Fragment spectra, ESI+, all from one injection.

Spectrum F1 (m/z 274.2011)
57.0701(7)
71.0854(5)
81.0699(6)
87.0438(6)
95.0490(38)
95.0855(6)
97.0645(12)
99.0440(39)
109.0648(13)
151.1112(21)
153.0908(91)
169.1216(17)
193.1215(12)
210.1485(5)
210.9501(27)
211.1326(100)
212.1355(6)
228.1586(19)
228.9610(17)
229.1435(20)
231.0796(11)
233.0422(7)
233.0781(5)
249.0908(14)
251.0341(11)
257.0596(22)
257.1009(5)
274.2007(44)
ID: C14H28NO4+; most likely C14H24O4 as [M+NH4]+. No structure assigned. Retention time: 2.1 min.

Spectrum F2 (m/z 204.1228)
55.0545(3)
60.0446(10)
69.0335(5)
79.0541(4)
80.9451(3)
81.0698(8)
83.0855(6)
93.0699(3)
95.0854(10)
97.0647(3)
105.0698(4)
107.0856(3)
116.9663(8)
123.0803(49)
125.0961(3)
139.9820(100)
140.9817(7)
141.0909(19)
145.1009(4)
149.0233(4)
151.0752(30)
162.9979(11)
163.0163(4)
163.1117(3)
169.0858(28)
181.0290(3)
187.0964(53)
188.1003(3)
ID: C9H18NO4+; most likely C9H14O4 as [M+NH4]+. No structure assigned. Retention time: 2.2 min.

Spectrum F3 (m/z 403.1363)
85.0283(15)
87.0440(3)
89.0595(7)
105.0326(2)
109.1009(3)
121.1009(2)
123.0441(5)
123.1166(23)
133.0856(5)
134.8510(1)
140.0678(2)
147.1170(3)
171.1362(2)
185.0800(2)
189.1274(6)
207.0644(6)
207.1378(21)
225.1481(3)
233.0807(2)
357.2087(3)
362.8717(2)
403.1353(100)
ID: Best ion formula, uncertain: C19H24NaO8+. A better scan would help confirm this. Retention time: 2.2 min.

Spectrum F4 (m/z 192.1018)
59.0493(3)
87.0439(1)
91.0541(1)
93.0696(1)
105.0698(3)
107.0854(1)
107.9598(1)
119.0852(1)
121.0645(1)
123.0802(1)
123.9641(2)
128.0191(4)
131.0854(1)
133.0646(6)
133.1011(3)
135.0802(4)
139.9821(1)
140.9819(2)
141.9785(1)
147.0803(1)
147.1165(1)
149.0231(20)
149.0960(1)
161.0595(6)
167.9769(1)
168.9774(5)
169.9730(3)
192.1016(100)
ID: Best ion formula, uncertain: C11H14NO2+. Retention time: 2.1 min.

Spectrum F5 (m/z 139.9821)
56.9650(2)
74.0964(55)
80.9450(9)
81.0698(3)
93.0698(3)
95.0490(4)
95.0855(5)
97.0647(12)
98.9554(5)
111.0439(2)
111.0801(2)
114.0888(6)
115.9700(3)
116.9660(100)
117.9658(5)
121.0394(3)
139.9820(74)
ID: Reads as inorganic or metal-containing ion. A better scan would help confirm this. Retention time: 2.1 min.

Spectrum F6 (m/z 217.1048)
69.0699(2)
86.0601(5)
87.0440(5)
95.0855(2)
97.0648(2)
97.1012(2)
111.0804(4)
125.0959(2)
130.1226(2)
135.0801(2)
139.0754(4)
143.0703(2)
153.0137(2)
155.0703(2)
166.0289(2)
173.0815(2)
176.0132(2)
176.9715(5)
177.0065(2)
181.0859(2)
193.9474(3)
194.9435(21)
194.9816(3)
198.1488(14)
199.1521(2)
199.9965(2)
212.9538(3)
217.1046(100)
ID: Small ions: 143.0703 C7H11O3+, 86.0601 C4H8NO+. Retention time: 2.2 min.

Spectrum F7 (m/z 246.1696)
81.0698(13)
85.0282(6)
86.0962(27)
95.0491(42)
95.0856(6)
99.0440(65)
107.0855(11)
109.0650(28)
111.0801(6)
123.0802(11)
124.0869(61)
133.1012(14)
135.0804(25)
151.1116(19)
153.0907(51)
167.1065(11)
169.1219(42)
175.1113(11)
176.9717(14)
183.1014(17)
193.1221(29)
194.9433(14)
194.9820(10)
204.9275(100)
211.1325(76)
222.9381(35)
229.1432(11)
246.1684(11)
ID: Composition C12H24NO4+; not identified further. Retention time: 2.2 min.

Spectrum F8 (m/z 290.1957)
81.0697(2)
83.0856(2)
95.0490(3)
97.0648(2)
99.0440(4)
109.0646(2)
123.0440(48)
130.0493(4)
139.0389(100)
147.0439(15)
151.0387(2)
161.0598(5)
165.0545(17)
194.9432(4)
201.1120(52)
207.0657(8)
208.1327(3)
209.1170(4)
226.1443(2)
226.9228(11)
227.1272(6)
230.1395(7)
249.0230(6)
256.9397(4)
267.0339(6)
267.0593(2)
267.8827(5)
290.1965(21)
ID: Best ion formula, uncertain: C14H28NO5+. A better scan would help confirm this. Retention time: 2.2 min.

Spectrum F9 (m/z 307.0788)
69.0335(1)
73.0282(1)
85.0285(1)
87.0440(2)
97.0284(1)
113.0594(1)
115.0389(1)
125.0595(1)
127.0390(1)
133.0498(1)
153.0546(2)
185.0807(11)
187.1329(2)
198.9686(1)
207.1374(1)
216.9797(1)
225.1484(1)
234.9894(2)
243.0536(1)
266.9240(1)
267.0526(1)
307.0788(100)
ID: Formula candidates: C13H16NaO7+ 0.14. Small ions: 153.0546 C8H9O3+, 127.0390 C6H7O3+, 115.0389 C5H7O3+, 113.0594 C6H9O2+, 97.0284 C5H5O2+, 87.0440 C4H7O2+, 85.0285 C4H5O2+, 69.0335 C4H5O+. Retention time: 2.2 min.

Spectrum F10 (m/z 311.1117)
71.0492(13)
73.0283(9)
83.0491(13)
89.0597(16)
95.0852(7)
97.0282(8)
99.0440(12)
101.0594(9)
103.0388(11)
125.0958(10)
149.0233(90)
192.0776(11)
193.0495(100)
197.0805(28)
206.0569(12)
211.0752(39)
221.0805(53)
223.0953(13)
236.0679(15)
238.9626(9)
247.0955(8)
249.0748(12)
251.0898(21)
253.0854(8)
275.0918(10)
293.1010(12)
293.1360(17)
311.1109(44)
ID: Best ion formula, uncertain: C15H19O7+. A better scan would help confirm this. Retention time: 2.3 min.

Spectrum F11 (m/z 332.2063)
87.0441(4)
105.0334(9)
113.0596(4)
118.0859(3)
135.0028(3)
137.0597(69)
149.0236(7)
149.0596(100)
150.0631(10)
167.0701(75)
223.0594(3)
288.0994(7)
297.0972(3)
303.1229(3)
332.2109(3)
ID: C16H30NO6+; most likely C16H26O6 as [M+NH4]+. No structure assigned. A better scan would help confirm this. Retention time: 2.1 min.

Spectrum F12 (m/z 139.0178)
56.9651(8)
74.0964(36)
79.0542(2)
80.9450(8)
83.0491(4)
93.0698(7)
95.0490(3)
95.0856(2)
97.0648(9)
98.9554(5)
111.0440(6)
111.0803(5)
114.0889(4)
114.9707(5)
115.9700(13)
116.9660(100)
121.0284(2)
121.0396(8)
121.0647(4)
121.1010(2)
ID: No annotation. Retention time: 2.2 min.

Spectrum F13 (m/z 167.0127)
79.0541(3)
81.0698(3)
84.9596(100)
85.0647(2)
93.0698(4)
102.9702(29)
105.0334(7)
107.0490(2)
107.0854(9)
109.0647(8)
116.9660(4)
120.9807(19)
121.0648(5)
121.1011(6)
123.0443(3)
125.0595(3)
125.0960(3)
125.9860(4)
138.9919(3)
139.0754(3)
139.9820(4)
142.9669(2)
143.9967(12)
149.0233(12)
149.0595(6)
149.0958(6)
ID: Reads as inorganic or metal-containing ion. Retention time: 2.1 min.

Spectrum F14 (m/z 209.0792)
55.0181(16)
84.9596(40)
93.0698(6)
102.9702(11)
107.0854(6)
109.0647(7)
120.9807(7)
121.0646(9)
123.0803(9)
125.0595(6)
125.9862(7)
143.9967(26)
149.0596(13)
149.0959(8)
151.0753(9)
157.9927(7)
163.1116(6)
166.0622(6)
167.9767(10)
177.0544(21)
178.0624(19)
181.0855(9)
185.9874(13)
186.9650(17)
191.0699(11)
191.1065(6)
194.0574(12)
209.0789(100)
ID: Small ions: 151.0753 C9H11O2+, 149.0959 C10H13O+, 125.0595 C7H9O2+, 123.0803 C8H11O+, 121.0646 C8H9O+, 109.0647 C7H9O+, 93.0698 C7H9+, 55.0181 C3H3O+. Retention time: 2.1 min.

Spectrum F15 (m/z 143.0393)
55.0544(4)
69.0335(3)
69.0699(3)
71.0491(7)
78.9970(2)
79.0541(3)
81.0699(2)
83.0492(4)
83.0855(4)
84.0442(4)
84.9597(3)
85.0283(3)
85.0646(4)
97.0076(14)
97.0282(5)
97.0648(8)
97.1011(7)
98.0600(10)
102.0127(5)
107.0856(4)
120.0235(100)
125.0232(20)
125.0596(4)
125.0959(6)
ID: Small ions: 98.0600 C5H8NO+, 97.0648 C6H9O+, 71.0491 C4H7O+. Retention time: 2.1 min.

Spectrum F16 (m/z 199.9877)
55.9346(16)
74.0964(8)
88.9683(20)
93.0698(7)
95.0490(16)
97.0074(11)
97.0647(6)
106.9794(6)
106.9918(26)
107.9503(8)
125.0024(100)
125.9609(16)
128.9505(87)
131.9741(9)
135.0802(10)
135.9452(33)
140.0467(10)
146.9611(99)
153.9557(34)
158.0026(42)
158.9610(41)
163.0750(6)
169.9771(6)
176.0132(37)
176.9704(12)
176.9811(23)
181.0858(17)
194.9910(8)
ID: Reads as iron adduct ion (FeC5H8N2O3+). Retention time: 2.1 min.

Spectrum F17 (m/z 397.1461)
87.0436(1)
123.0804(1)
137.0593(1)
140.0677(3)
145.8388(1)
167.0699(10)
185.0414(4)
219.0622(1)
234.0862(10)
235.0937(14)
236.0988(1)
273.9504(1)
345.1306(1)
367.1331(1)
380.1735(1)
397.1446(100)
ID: Tentatively Dihydrosyringin, COc1cc(CCCO)cc(OC)c1OC1OC(CO)C(O)C(O)C1O or a related isomer (C17H26O9, [M+Na]+). Retention time: 2.1 min.
Ranked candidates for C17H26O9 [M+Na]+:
- Dihydrosyringin, COc1cc(CCCO)cc(OC)c1OC1OC(CO)C(O)C(O)C1O: 0.41
- something else: 0.59

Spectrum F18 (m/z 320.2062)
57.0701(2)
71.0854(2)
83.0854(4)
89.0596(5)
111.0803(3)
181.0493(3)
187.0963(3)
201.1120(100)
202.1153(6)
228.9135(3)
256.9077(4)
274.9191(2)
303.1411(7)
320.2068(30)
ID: Composition C15H30NO6+; not identified further. Likely class: Carboxylic acids and derivatives. A better scan would help confirm this. Retention time: 2.2 min.

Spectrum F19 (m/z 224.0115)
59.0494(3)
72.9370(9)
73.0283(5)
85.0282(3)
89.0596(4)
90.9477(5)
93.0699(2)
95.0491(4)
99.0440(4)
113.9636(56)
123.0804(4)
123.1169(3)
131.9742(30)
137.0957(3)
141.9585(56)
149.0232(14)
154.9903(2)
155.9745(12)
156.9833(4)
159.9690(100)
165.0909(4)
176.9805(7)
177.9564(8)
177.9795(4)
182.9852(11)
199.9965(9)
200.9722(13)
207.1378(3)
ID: Reads as iron adduct ion (FeC7H10N3O2+). Retention time: 2.1 min.

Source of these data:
Source given for the study: built environment
Instrument: Q Exactive
Preparation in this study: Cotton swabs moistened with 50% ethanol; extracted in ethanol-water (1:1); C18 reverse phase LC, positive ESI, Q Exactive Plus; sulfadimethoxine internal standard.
Setting: research building
Material: wood surface swab
Surface location: stair_handrail
Method: C18 positive ESI Q Exactive Plus
Extract: 50% ethanol
Project: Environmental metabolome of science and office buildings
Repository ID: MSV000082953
